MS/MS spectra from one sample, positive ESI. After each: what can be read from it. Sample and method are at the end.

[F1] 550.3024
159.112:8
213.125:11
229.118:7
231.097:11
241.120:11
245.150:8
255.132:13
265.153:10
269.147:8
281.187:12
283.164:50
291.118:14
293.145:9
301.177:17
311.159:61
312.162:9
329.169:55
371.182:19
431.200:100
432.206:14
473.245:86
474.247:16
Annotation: The ion is C29H44NO9+. Likely class: Prenol lipids. Confidence 1.00. Observed at 7.5 min.
Peak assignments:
- m/z 213.125 C15H17O+
- m/z 241.120 C16H17O2+
- m/z 281.187 C20H25O+
- m/z 291.118 C23H15+
- m/z 301.177 C19H25O3+
- m/z 371.182 C22H27O5+

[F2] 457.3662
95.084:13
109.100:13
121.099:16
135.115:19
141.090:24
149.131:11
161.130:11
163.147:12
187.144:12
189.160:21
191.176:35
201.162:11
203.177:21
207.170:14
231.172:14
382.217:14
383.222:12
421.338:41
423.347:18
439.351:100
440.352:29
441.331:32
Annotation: Neutral losses: H2O to 439.351. Tentative formulas, best first: C25H49N2O5+ (score 0.09, explains 82%). Observed at 7.5 min.

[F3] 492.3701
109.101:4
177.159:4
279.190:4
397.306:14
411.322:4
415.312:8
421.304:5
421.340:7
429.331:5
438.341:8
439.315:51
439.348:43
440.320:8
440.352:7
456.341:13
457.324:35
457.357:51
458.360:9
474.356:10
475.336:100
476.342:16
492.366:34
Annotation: Best ion formula, uncertain: C29H50NO5+. Another ion of the same compound would help confirm this. Confidence 0.60. Observed at 7.5 min.
Peak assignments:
- m/z 397.306 C27H41O2+ (loss of C2H9NO3)
- m/z 411.322 C28H43O2+ (loss of CH7NO3)
- m/z 421.304 C29H41O2+ (loss of H9NO3)
- m/z 429.331 C28H45O3+ (loss of CH5NO2)
- m/z 438.341 C29H44NO2+ (loss of 3 H2O)
- m/z 439.315 C29H43O3+ (loss of 2 H2O + NH3)
- m/z 456.341 C29H46NO3+ (loss of 2 H2O)
- m/z 474.356 C29H48NO4+ (loss of H2O)
- m/z 475.336 C29H47O5+ (loss of NH3)
- m/z 492.366 C29H50NO5+ precursor

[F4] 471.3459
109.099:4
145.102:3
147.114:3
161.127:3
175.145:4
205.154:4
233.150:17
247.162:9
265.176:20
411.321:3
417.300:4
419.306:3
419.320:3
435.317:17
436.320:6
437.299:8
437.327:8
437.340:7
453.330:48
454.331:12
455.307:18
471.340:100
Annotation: Tentative formulas, best first: C25H47N2O6+ (score 0.22, explains 82%). Observed at 7.5 min.

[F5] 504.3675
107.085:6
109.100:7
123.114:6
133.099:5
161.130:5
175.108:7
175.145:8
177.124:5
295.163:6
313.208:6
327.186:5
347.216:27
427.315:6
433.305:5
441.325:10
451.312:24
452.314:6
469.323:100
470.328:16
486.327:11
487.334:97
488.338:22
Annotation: The ion is C30H50NO5+. This scan alone may not settle the call. Observed at 7.5 min.

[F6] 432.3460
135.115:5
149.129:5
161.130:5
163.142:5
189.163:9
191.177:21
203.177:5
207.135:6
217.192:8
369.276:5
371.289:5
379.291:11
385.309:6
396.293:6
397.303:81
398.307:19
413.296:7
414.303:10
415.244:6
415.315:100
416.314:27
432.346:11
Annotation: Best ion formula, uncertain: C27H46NO3+. Another ion of the same compound would help confirm this. Observed at 7.6 min.

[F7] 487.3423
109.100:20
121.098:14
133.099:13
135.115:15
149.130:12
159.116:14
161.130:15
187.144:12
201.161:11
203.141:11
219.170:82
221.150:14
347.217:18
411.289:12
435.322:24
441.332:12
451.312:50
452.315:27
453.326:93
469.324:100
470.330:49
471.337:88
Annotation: The ion is C30H47O5+. This scan alone may not settle the call. Much of the strong signal is not assigned to this ion. Observed at 7.7 min.

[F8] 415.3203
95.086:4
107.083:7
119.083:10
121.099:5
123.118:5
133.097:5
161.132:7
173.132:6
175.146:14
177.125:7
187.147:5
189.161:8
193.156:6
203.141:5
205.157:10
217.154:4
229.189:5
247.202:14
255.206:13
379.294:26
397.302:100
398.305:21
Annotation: Tentative formulas, best first: C22H43N2O5+ (score 0.26, explains 93%). Observed at 7.7 min.

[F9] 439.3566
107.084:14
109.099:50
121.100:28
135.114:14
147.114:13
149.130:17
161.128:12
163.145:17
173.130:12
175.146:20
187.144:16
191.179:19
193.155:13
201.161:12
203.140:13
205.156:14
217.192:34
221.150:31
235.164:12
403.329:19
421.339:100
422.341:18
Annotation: Tentative formulas, best first: C25H47N2O4+ (score 0.08, explains 95%). Observed at 7.7 min.

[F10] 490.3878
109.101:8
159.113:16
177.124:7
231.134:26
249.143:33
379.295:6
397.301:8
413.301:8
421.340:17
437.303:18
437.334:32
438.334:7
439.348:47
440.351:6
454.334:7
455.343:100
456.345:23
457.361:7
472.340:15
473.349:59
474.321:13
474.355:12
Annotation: Best ion formula, uncertain: C30H52NO4+. Observed at 7.8 min.

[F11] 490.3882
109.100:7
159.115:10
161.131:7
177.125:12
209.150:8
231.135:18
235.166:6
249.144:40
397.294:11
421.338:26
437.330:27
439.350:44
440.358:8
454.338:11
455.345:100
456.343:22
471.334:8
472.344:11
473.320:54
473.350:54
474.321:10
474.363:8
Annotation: Best ion formula, uncertain: C30H52NO4+. Observed at 7.8 min.

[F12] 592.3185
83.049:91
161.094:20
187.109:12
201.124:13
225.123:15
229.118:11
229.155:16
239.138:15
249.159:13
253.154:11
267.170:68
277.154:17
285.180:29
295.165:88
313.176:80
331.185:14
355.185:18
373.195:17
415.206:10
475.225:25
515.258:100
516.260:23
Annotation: C31H46NO10+; most likely C31H42O10 as [M+NH4]+. No structure assigned. This scan alone may not settle the call. Confidence 0.85. Observed at 7.8 min.
Peak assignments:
- m/z 83.049 C5H7O+
- m/z 295.165 C20H23O2+
- m/z 313.176 C20H25O3+
- m/z 515.258 C29H39O8+ (loss of C2H7NO2)

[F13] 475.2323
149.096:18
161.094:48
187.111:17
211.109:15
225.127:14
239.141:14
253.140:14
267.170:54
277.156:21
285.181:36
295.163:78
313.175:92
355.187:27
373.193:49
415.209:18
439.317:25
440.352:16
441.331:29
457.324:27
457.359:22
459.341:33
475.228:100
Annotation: The ion is C26H35O8+. Much of the strong signal is not assigned to this ion. Observed at 7.8 min.

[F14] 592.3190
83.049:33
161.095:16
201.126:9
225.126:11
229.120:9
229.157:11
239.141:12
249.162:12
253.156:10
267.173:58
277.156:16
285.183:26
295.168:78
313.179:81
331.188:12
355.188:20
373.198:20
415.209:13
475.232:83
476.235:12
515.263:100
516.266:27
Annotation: C31H46NO10+; most likely C31H42O10 as [M+NH4]+. No structure assigned. This scan alone may not settle the call. Confidence 0.88. Observed at 7.8 min.
Peak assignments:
- m/z 83.049 C5H7O+
- m/z 161.095 C11H13O+
- m/z 201.126 C14H17O+
- m/z 225.126 C16H17O+
- m/z 229.120 C15H17O2+
- m/z 229.157 C16H21O+
- m/z 239.141 C17H19O+
- m/z 249.162 C19H21+
- m/z 253.156 C18H21O+
- m/z 267.173 C19H23O+
- m/z 277.156 C20H21O+
- m/z 285.183 C19H25O2+
- m/z 295.168 C20H23O2+
- m/z 313.179 C20H25O3+
- m/z 331.188 C20H27O4+
- m/z 355.188 C22H27O4+
- m/z 373.198 C22H29O5+
- m/z 415.209 C24H31O6+
- m/z 475.232 C26H35O8+
- m/z 515.263 C29H39O8+ (loss of C2H7NO2)

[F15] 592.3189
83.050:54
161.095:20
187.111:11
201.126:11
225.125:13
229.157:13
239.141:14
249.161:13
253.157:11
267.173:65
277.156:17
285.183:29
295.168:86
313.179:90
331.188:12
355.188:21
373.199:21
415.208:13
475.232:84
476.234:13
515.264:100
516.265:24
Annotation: C31H46NO10+; most likely C31H42O10 as [M+NH4]+. No structure assigned. This scan alone may not settle the call. Confidence 0.86. Observed at 7.8 min.
Peak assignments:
- m/z 83.050 C5H7O+
- m/z 161.095 C11H13O+
- m/z 187.111 C13H15O+
- m/z 201.126 C14H17O+
- m/z 225.125 C16H17O+
- m/z 229.157 C16H21O+
- m/z 239.141 C17H19O+
- m/z 249.161 C19H21+
- m/z 253.157 C18H21O+
- m/z 267.173 C19H23O+
- m/z 277.156 C20H21O+
- m/z 285.183 C19H25O2+
- m/z 295.168 C20H23O2+
- m/z 313.179 C20H25O3+
- m/z 331.188 C20H27O4+
- m/z 355.188 C22H27O4+
- m/z 373.199 C22H29O5+
- m/z 415.208 C24H31O6+
- m/z 475.232 C26H35O8+
- m/z 515.264 C29H39O8+ (loss of C2H7NO2)

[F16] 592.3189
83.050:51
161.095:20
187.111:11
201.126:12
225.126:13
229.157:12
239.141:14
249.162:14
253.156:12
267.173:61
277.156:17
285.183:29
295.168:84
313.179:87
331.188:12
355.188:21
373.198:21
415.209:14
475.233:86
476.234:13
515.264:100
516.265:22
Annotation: C31H46NO10+; most likely C31H42O10 as [M+NH4]+. No structure assigned. This scan alone may not settle the call. Confidence 0.92. Observed at 7.8 min.
Peak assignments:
- m/z 83.050 C5H7O+
- m/z 161.095 C11H13O+
- m/z 187.111 C13H15O+
- m/z 201.126 C14H17O+
- m/z 225.126 C16H17O+
- m/z 229.157 C16H21O+
- m/z 239.141 C17H19O+
- m/z 249.162 C19H21+
- m/z 253.156 C18H21O+
- m/z 267.173 C19H23O+
- m/z 277.156 C20H21O+
- m/z 285.183 C19H25O2+
- m/z 295.168 C20H23O2+
- m/z 313.179 C20H25O3+
- m/z 331.188 C20H27O4+
- m/z 355.188 C22H27O4+
- m/z 373.198 C22H29O5+
- m/z 415.209 C24H31O6+
- m/z 475.233 C26H35O8+
- m/z 515.264 C29H39O8+ (loss of C2H7NO2)

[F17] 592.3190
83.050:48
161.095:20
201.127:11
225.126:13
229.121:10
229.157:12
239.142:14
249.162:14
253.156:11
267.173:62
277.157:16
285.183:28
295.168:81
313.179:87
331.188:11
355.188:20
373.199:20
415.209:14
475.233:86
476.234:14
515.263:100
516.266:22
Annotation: C31H46NO10+; most likely C31H42O10 as [M+NH4]+. No structure assigned. This scan alone may not settle the call. Confidence 0.92. Observed at 7.8 min.
Peak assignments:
- m/z 83.050 C5H7O+
- m/z 161.095 C11H13O+
- m/z 201.127 C14H17O+
- m/z 225.126 C16H17O+
- m/z 229.121 C15H17O2+
- m/z 229.157 C16H21O+
- m/z 239.142 C17H19O+
- m/z 249.162 C19H21+
- m/z 253.156 C18H21O+
- m/z 267.173 C19H23O+
- m/z 277.157 C20H21O+
- m/z 285.183 C19H25O2+
- m/z 295.168 C20H23O2+
- m/z 313.179 C20H25O3+
- m/z 331.188 C20H27O4+
- m/z 355.188 C22H27O4+
- m/z 373.199 C22H29O5+
- m/z 415.209 C24H31O6+
- m/z 475.233 C26H35O8+
- m/z 515.263 C29H39O8+ (loss of C2H7NO2)

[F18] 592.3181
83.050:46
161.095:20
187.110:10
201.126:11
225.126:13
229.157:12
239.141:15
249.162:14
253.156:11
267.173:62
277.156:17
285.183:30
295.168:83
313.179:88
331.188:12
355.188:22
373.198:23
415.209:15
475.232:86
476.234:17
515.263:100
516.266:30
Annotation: C31H46NO10+; most likely C31H42O10 as [M+NH4]+. No structure assigned. This scan alone may not settle the call. Confidence 0.91. Observed at 7.9 min.
Peak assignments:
- m/z 83.050 C5H7O+
- m/z 161.095 C11H13O+
- m/z 187.110 C13H15O+
- m/z 201.126 C14H17O+
- m/z 225.126 C16H17O+
- m/z 229.157 C16H21O+
- m/z 239.141 C17H19O+
- m/z 249.162 C19H21+
- m/z 253.156 C18H21O+
- m/z 267.173 C19H23O+
- m/z 277.156 C20H21O+
- m/z 285.183 C19H25O2+
- m/z 295.168 C20H23O2+
- m/z 313.179 C20H25O3+
- m/z 331.188 C20H27O4+
- m/z 355.188 C22H27O4+
- m/z 373.198 C22H29O5+
- m/z 415.209 C24H31O6+
- m/z 475.232 C26H35O8+
- m/z 515.263 C29H39O8+ (loss of C2H7NO2)

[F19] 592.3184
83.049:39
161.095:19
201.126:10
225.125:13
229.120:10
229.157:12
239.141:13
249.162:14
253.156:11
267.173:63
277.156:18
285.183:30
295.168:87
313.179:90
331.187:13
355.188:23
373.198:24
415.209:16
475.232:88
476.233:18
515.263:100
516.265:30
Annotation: C31H46NO10+; most likely C31H42O10 as [M+NH4]+. No structure assigned. This scan alone may not settle the call. Confidence 0.92. Observed at 7.9 min.
Peak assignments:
- m/z 83.049 C5H7O+
- m/z 161.095 C11H13O+
- m/z 201.126 C14H17O+
- m/z 225.125 C16H17O+
- m/z 229.120 C15H17O2+
- m/z 229.157 C16H21O+
- m/z 239.141 C17H19O+
- m/z 249.162 C19H21+
- m/z 253.156 C18H21O+
- m/z 267.173 C19H23O+
- m/z 277.156 C20H21O+
- m/z 285.183 C19H25O2+
- m/z 295.168 C20H23O2+
- m/z 313.179 C20H25O3+
- m/z 331.187 C20H27O4+
- m/z 355.188 C22H27O4+
- m/z 373.198 C22H29O5+
- m/z 415.209 C24H31O6+
- m/z 475.232 C26H35O8+
- m/z 515.263 C29H39O8+ (loss of C2H7NO2)

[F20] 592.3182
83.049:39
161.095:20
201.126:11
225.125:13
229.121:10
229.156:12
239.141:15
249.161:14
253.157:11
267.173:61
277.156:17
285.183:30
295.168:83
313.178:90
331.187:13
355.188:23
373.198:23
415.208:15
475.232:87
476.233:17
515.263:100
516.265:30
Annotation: C31H46NO10+; most likely C31H42O10 as [M+NH4]+. No structure assigned. This scan alone may not settle the call. Confidence 0.92. Observed at 7.9 min.
Peak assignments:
- m/z 83.049 C5H7O+
- m/z 161.095 C11H13O+
- m/z 201.126 C14H17O+
- m/z 225.125 C16H17O+
- m/z 229.121 C15H17O2+
- m/z 229.156 C16H21O+
- m/z 239.141 C17H19O+
- m/z 249.161 C19H21+
- m/z 253.157 C18H21O+
- m/z 267.173 C19H23O+
- m/z 277.156 C20H21O+
- m/z 285.183 C19H25O2+
- m/z 295.168 C20H23O2+
- m/z 313.178 C20H25O3+
- m/z 331.187 C20H27O4+
- m/z 355.188 C22H27O4+
- m/z 373.198 C22H29O5+
- m/z 415.208 C24H31O6+
- m/z 475.232 C26H35O8+
- m/z 515.263 C29H39O8+ (loss of C2H7NO2)

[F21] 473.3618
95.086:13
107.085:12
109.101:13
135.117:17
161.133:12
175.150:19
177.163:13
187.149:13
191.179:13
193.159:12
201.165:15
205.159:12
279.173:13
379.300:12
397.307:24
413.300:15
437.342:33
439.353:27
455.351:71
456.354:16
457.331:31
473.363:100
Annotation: The ion is C30H49O4+. This scan alone may not settle the call. Confidence 0.92. Observed at 7.9 min.
Peak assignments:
- m/z 95.086 C7H11+
- m/z 107.085 C8H11+
- m/z 109.101 C8H13+
- m/z 175.150 C13H19+
- m/z 177.163 C13H21+
- m/z 187.149 C14H19+
- m/z 193.159 C13H21O+
- m/z 201.165 C15H21+
- m/z 205.159 C14H21O+
- m/z 379.300 C27H39O+ (loss of C3H10O3)
- m/z 397.307 C27H41O2+ (loss of C3H8O2)
- m/z 413.300 C27H41O3+ (loss of C3H8O)
- m/z 437.342 C30H45O2+ (loss of 2 H2O)
- m/z 455.351 C30H47O3+ (loss of H2O)
- m/z 457.331 C29H45O4+ (loss of CH4)
- m/z 473.363 C30H49O4+ precursor

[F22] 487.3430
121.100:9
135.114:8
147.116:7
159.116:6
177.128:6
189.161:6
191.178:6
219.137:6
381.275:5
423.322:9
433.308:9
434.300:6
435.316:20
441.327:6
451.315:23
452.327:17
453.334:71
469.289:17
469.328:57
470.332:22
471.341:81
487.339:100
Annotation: The ion is C30H47O5+. Observed at 8.0 min.

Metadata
Source given for the study: eudicotyledons
Mass spectrometer: Maxis II q-TOF
Preparation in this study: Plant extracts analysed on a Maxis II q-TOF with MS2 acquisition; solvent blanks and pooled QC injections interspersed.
Data set: Various plant parts
Keywords: Euphorbia, LC-MS
